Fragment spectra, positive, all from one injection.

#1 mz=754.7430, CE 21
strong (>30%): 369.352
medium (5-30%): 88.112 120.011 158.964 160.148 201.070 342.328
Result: Ion formula probably C51H96NO2+. Likely class: Steroids and steroid derivatives. It comes off at 14.1 min.
Fragment ions: 342.328 C25H42+•; 369.352 C27H45+

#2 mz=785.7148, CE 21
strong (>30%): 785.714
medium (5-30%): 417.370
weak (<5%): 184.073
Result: Likely the lipid CE 26:1 (C53H94O2, [M+Na]+). It comes off at 14.1 min.
Fragment ions: 417.370 C26H50NaO2+; 785.714 C53H94NaO2+ precursor

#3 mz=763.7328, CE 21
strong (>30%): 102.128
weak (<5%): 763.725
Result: Ion formula probably C53H95O2+. This ion alone may not settle the call. Much of the strong signal is not assigned to this ion. It comes off at 14.1 min.

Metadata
Sample origin: Homo sapiens; human cytomegalovirus
Instrument: Thermo Orbitrap Exploris 240
Study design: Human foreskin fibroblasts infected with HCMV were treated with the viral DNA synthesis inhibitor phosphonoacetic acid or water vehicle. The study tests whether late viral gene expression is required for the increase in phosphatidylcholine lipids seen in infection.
Sample metadata: strain: primary human foreskin fibroblasts (HFF); time: 72 hours post infection; material: cultured primary fibroblast cells; dose: 100 ug/mL; method: positive mode, reversed phase C18; treatment: HCMV infection with phosphonoacetic acid
Project: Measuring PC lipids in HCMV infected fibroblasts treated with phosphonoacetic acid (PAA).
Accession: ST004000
